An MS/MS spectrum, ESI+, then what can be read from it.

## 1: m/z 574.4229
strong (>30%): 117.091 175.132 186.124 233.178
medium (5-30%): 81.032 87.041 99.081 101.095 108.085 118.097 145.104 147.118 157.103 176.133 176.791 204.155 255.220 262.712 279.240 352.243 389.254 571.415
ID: By mass alone: 117.091 C6H13O2+, 99.081 C6H11O+. tR 9.1 min.

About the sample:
Species: Homo sapiens
Acquired on: maXis impact HD
Preparation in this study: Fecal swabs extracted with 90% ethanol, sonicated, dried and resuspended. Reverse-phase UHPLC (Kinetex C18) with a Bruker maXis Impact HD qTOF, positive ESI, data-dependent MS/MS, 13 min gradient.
Material: stool (fecal swab)
Method: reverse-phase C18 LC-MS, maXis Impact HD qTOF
Extract: 90% ethanol-water
Dataset: American Gut Phase 1 - Metabolomics
